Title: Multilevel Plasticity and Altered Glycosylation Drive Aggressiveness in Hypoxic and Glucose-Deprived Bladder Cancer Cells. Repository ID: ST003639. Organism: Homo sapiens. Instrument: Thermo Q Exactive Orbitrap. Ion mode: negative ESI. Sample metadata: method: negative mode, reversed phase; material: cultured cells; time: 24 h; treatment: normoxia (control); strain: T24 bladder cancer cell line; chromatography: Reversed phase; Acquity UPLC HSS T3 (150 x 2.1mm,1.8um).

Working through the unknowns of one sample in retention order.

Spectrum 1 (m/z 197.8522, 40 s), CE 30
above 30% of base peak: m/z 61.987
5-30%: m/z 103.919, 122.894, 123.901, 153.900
Likely inorganic or metal-containing ion. Estimated probability 0.80. The spectrum may be mixed.

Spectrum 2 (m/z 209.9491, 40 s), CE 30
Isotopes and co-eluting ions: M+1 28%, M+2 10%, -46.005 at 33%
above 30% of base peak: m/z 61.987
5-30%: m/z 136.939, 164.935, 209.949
Likely inorganic or metal-containing ion. Estimated probability 0.80.

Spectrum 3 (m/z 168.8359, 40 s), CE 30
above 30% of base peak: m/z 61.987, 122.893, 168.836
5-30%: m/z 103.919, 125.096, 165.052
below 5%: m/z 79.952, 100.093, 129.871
Likely inorganic or metal-containing ion. A better scan would help confirm this. Estimated probability 0.78.

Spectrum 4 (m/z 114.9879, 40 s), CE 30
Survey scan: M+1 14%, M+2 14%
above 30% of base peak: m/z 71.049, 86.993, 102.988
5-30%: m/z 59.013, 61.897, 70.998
Losses from the precursor: CO to 86.993, CO2 to 70.998.

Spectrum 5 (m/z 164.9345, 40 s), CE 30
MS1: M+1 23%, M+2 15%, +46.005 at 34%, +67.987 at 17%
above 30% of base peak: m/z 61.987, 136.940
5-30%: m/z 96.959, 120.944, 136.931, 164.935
Likely inorganic or metal-containing ion. Estimated probability 0.80.

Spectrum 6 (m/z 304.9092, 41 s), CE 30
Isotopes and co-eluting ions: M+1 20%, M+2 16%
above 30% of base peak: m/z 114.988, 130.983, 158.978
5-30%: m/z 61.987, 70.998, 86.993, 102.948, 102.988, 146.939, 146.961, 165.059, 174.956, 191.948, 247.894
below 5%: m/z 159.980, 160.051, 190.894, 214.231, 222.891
Likely inorganic or metal-containing ion. Estimated probability 0.80.

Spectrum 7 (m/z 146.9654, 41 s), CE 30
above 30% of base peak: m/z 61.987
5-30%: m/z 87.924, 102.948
Likely inorganic or metal-containing ion. A better scan would help confirm this. Estimated probability 0.77. The spectrum may be mixed.

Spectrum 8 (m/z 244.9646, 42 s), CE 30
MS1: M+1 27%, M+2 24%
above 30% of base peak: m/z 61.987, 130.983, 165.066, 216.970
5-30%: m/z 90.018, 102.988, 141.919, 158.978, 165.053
Likely inorganic or metal-containing ion. Estimated probability 0.65.

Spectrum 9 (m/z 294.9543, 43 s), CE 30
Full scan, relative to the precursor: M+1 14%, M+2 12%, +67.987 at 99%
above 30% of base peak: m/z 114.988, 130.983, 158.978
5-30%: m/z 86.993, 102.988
Likely inorganic or metal-containing ion. Estimated probability 0.80.

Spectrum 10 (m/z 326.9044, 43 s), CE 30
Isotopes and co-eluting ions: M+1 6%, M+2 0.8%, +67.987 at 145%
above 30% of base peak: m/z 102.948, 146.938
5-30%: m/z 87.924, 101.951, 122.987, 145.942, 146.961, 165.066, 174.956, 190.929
Likely inorganic or metal-containing ion. Estimated probability 0.80.

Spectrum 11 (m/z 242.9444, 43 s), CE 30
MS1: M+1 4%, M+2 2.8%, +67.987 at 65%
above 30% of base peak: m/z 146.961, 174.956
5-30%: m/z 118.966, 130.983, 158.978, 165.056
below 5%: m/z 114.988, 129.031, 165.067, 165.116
Likely inorganic or metal-containing ion. Estimated probability 0.80.

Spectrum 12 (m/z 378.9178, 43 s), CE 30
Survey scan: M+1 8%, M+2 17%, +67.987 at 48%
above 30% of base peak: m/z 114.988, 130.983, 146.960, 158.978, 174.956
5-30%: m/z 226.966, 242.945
Likely inorganic or metal-containing ion. A better scan would help confirm this. Estimated probability 0.78.

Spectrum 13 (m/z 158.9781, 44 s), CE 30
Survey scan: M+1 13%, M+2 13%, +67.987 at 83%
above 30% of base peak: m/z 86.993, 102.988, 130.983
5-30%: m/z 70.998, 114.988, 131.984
Losses from the precursor: CO to 130.983, CO2 to 114.988.

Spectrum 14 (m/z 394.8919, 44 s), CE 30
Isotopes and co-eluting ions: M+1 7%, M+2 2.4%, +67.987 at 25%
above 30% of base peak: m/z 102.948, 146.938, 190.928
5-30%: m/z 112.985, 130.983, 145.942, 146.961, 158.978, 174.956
Likely inorganic or metal-containing ion. Estimated probability 0.80.

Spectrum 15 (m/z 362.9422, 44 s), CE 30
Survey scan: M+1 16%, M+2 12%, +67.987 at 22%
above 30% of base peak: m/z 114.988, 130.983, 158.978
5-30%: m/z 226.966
Likely inorganic or metal-containing ion. Estimated probability 0.80.

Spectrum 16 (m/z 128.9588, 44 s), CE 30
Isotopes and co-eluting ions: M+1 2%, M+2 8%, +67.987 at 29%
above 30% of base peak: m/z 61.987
Best ion formula, uncertain: C3HN2S2-. Much of the strong signal is not assigned to this ion.

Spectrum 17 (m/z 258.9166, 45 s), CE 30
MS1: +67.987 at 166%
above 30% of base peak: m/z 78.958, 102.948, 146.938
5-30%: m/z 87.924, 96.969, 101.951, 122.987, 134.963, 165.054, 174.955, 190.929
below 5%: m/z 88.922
Likely inorganic or metal-containing ion. Estimated probability 0.80.

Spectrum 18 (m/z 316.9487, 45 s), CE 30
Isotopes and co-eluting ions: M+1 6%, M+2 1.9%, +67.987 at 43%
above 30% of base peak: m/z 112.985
Likely salt cluster ion: C5HO6F6Na2-. Estimated probability 0.95.

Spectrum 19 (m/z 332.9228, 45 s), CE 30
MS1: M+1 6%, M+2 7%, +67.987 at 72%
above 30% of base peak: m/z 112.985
Likely inorganic or metal-containing ion. Estimated probability 0.80.

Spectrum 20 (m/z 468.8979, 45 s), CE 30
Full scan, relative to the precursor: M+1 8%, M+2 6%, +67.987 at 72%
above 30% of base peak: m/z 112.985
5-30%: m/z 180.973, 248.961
Likely salt cluster ion: C7H3O10F6Na3K-. Estimated probability 0.67.

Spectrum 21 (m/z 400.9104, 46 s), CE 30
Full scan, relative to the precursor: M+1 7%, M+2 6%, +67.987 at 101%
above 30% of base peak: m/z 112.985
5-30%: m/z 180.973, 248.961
Likely salt cluster ion: C6O6F9NaK-. Estimated probability 0.94.

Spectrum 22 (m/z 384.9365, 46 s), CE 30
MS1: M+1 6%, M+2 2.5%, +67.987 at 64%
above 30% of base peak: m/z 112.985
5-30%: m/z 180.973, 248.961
Likely salt cluster ion: C6O6F9Na2-. Estimated probability 0.96.
